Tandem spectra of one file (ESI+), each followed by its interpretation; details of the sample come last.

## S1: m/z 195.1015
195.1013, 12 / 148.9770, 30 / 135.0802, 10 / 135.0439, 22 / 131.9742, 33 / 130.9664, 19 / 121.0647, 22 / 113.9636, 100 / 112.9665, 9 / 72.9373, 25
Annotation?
Likely formula C11H14O3 ([M+H]+, ion C11H15O3+). Some main peaks are unassigned, so the spectrum may be mixed. It comes off at 198 s.

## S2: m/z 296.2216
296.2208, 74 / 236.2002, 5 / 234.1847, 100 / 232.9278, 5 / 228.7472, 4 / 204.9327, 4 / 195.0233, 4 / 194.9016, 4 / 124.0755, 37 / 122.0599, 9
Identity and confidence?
Ion formula probably C17H30NO3+. It comes off at 211 s.
Peak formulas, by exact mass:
  m/z 122.0599 C7H8NO+
  m/z 124.0755 C7H10NO+
  m/z 234.1847 C15H24NO+ (loss of C2H6O2)
  m/z 236.2002 C15H26NO+ (loss of C2H4O2)
  m/z 296.2208 C17H30NO3+ (precursor)

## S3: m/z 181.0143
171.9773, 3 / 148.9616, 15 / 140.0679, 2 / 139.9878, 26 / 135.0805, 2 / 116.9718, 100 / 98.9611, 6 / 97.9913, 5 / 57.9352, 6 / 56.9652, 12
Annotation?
Reads as inorganic or metal-containing ion. It comes off at 235 s.

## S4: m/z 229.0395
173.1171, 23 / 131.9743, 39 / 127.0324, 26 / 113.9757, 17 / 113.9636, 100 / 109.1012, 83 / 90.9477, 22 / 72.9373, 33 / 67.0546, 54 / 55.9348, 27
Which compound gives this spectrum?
Reads as inorganic or metal-containing ion. It comes off at 213 s.

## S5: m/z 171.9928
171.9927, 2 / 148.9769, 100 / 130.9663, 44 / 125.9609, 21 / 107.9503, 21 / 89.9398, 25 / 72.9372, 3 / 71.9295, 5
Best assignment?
Reads as inorganic or metal-containing ion. It comes off at 221 s.

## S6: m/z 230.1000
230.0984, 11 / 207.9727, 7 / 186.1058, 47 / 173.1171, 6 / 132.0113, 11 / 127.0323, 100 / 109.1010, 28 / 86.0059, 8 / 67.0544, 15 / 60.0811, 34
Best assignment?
Small ions: 67.0544 C5H7+, 60.0811 C3H10N+. It comes off at 215 s.

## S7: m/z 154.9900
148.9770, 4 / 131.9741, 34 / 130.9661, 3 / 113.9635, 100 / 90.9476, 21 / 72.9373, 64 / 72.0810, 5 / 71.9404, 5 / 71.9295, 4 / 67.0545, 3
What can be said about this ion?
Reads as inorganic or metal-containing ion. It comes off at 200 s.

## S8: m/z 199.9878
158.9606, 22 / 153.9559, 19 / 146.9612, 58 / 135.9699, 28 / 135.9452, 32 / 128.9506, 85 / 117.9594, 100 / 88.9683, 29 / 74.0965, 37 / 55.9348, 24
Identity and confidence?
Reads as inorganic or metal-containing ion. It comes off at 229 s.

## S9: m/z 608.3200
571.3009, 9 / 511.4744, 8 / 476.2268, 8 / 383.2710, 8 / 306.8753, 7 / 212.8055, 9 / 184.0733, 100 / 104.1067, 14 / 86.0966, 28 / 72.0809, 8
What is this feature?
Small ions: 104.1067 C5H14NO+, 86.0966 C5H12N+, 72.0809 C4H10N+. Ranked ion formulas (unconfirmed): C28H51NO11P+, score 0.26. It comes off at 203 s.

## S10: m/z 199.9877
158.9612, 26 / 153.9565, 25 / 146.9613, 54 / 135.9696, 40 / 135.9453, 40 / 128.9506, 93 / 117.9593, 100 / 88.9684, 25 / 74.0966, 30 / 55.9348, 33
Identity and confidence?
Reads as inorganic or metal-containing ion. It comes off at 193 s.

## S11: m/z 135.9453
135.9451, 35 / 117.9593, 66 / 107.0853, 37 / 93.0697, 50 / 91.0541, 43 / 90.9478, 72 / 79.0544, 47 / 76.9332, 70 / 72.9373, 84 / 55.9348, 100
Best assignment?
Reads as inorganic or metal-containing ion. It comes off at 211 s.

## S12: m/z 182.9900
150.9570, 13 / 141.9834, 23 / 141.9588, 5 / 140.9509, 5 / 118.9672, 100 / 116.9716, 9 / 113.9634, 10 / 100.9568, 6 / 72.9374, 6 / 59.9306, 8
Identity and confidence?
Reads as inorganic or metal-containing ion. It comes off at 210 s.

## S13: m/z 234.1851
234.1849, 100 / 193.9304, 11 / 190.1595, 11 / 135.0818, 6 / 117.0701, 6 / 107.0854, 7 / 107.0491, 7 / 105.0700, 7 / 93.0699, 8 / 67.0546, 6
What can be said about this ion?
Likely formula C15H23NO ([M+H]+, ion C15H24NO+). It comes off at 233 s.
Peak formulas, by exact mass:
  m/z 67.0546 C5H7+
  m/z 93.0699 C7H9+
  m/z 105.0700 C8H9+
  m/z 107.0491 C7H7O+
  m/z 107.0854 C8H11+
  m/z 117.0701 C9H9+
  m/z 190.1595 C13H20N+ (loss of C2H4O)
  m/z 234.1849 C15H24NO+ (precursor)
Possible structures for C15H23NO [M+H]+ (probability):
  Meptazinol, CCC1(c2cccc(O)c2)CCCCN(C)C1 (23%)
  CCC1NC(C)CC1c1ccc(C2CC2C)o1 (3%)
  3,7-dimethyl-8-(4-methylfuran-2-yl)octa-2,6-dien-1-amine, CC(=CCN)CCC=C(C)Cc1cc(C)co1 (3%)
  something else (71%)

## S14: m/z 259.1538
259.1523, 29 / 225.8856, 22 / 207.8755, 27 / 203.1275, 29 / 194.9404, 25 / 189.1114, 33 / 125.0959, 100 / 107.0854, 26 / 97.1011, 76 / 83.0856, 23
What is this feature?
Likely formula C13H22O5 ([M+H]+, ion C13H23O5+). It comes off at 223 s.
Peak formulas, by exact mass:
  m/z 83.0856 C6H11+
  m/z 97.1011 C7H13+
  m/z 107.0854 C8H11+
  m/z 125.0959 C8H13O+
  m/z 189.1114 C9H17O4+ (loss of C4H6O)
  m/z 203.1275 C10H19O4+ (loss of C3H4O)
  m/z 259.1523 C13H23O5+ (precursor)
Possible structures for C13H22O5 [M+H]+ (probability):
  COC(=O)CCCCCCCC(=O)OCC1CO1 (in silico) (5%)
  9-[(3-methyloxiran-2-yl)methoxy]-9-oxononanoic acid, CC1OC1COC(=O)CCCCCCCC(=O)O (4%)
  10-(oxiran-2-ylmethoxy)-10-oxodecanoic acid, O=C(O)CCCCCCCCC(=O)OCC1CO1 (3%)
  something else (88%)

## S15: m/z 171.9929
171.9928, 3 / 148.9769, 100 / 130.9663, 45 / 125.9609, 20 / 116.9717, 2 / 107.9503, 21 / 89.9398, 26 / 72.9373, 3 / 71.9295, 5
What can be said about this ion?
Reads as inorganic or metal-containing ion. It comes off at 190 s.

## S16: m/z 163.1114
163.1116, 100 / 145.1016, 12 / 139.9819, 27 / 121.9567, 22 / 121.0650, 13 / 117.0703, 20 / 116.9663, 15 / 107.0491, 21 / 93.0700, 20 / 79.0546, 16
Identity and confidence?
The ion is C11H15O+. It comes off at 234 s.
Peak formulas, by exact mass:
  m/z 79.0546 C6H7+ (loss of C5H8O)
  m/z 93.0700 C7H9+ (loss of C4H6O)
  m/z 107.0491 C7H7O+ (loss of C4H8)
  m/z 117.0703 C9H9+ (loss of C2H6O)
  m/z 121.0650 C8H9O+ (loss of C3H6)
  m/z 145.1016 C11H13+ (loss of H2O)
  m/z 163.1116 C11H15O+ (precursor)

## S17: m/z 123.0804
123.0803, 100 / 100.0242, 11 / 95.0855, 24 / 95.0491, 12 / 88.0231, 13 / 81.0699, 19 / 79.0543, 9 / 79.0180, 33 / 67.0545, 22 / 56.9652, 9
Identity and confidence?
Likely formula C8H10O ([M+H]+, ion C8H11O+). It comes off at 234 s.
Peak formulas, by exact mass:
  m/z 67.0545 C5H7+ (loss of C3H4O)
  m/z 79.0180 C5H3O+ (loss of C3H8)
  m/z 79.0543 C6H7+ (loss of C2H4O)
  m/z 81.0699 C6H9+ (loss of C2H2O)
  m/z 95.0491 C6H7O+ (loss of C2H4)
  m/z 95.0855 C7H11+ (loss of CO)
  m/z 123.0803 C8H11O+ (precursor)

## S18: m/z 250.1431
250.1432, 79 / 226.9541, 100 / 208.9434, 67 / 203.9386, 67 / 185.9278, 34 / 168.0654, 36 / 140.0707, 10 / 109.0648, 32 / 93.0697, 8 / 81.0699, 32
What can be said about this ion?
Ion formula probably C14H20NO3+. This ion alone may not settle the call. Some main peaks are unassigned, so the spectrum may be mixed. It comes off at 238 s.

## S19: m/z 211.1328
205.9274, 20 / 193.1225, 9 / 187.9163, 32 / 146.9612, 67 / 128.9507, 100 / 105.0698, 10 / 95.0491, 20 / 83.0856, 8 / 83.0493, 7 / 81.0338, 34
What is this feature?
Ion formula probably C12H19O3+. Some main peaks are unassigned, so the spectrum may be mixed. It comes off at 199 s.

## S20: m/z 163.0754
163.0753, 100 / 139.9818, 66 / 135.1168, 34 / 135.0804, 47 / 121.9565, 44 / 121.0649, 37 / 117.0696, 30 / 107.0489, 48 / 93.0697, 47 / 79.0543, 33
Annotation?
The ion is C10H11O2+. It comes off at 199 s.
Peak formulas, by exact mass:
  m/z 79.0543 C6H7+ (loss of C4H4O2)
  m/z 93.0697 C7H9+ (loss of C3H2O2)
  m/z 107.0489 C7H7O+ (loss of C3H4O)
  m/z 117.0696 C9H9+ (loss of CH2O2)
  m/z 121.0649 C8H9O+ (loss of C2H2O)
  m/z 135.0804 C9H11O+ (loss of CO)
  m/z 163.0753 C10H11O2+ (precursor)

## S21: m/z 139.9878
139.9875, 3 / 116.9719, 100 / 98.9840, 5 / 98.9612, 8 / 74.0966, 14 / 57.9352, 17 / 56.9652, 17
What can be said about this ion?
Reads as inorganic or metal-containing ion. It comes off at 214 s.

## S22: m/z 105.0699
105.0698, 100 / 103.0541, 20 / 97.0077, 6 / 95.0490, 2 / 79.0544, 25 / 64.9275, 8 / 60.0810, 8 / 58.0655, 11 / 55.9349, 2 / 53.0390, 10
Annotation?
The ion is C8H9+. It comes off at 212 s.

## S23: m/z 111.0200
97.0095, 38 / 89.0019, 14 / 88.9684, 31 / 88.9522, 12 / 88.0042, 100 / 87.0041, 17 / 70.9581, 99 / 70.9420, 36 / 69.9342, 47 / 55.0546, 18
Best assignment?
Reads as inorganic or metal-containing ion. A better scan would help confirm this. It comes off at 195 s.

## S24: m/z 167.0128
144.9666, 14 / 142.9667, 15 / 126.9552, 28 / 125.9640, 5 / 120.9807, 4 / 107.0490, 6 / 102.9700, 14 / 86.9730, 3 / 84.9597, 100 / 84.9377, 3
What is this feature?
Reads as inorganic or metal-containing ion. It comes off at 191 s.

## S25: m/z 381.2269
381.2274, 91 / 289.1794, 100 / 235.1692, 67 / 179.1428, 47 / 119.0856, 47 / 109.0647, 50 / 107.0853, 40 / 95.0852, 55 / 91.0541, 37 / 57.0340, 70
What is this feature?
Ion formula probably C21H33O6+. It comes off at 228 s.
Peak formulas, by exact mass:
  m/z 57.0340 C3H5O+
  m/z 91.0541 C7H7+
  m/z 95.0852 C7H11+
  m/z 107.0853 C8H11+
  m/z 109.0647 C7H9O+
  m/z 119.0856 C9H11+
  m/z 179.1428 C12H19O+
  m/z 235.1692 C15H23O2+
  m/z 289.1794 C18H25O3+ (loss of C3H8O3)
  m/z 381.2274 C21H33O6+ (precursor)

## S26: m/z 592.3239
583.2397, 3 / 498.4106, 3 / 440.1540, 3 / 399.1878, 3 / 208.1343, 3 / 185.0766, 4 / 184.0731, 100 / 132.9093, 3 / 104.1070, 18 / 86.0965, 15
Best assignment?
Small ions: 104.1070 C5H14NO+, 86.0965 C5H12N+. Commonly read as 104.1070 (choline), though other structures fit. It comes off at 237 s.

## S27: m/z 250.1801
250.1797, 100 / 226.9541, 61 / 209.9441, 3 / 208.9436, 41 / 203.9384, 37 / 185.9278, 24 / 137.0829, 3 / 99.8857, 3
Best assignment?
Reads as inorganic or metal-containing ion. It comes off at 189 s.

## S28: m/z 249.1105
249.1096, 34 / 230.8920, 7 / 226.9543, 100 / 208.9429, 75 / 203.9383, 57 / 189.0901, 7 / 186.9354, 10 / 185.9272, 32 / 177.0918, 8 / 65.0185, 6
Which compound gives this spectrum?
Reads as inorganic or metal-containing ion. It comes off at 187 s.

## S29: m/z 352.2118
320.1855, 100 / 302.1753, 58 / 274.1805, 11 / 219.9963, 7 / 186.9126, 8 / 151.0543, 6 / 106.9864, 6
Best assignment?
Likely formula C19H29NO5 ([M+H]+, ion C19H30NO5+). It comes off at 189 s.
Peak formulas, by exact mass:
  m/z 151.0543 C12H7+
  m/z 274.1805 C17H24NO2+ (loss of C2H6O3)
  m/z 302.1753 C18H24NO3+ (loss of CH6O2)
  m/z 320.1855 C18H26NO4+ (loss of CH4O)

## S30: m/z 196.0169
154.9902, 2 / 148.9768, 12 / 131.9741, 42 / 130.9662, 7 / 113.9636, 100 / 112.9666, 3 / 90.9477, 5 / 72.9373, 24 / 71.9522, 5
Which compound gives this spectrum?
Reads as inorganic or metal-containing ion. It comes off at 206 s.

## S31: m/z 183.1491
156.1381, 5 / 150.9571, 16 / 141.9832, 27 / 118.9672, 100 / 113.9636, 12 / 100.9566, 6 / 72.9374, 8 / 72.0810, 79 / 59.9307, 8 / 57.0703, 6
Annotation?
Ion formula probably C10H19N2O+. Some main peaks are unassigned, so the spectrum may be mixed. It comes off at 200 s.

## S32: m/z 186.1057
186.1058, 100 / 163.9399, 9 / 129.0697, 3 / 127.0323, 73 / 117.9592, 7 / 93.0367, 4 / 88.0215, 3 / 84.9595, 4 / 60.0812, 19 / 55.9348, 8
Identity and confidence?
Ion formula probably C8H16N3S+. It comes off at 221 s.
Peak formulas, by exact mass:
  m/z 60.0812 C3H10N+
  m/z 88.0215 C3H6NS+ (loss of C5H10N2)
  m/z 127.0323 C5H7N2S+ (loss of C3H9N)
  m/z 186.1058 C8H16N3S+ (precursor)

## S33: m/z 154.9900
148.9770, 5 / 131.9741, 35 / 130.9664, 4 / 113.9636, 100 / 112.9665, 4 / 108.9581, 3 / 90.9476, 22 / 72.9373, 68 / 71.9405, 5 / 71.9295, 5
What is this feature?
Reads as inorganic or metal-containing ion. It comes off at 230 s.

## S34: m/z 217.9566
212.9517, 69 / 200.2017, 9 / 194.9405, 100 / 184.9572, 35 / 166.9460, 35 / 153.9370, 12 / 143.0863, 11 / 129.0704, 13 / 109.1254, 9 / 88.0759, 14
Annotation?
Reads as inorganic or metal-containing ion. It comes off at 209 s.

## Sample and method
Organism: Mus musculus
Mass spectrometer: Q Exactive
Preparation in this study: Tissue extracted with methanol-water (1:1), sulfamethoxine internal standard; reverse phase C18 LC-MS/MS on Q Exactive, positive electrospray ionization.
Sample: extract: methanol-water (1:1); material: kidney; method: C18 reverse phase, positive ESI, Q Exactive; sex: female
Title: ABX 3D Mouse Plates 17-21
Tags: Antibiotics, mouse models
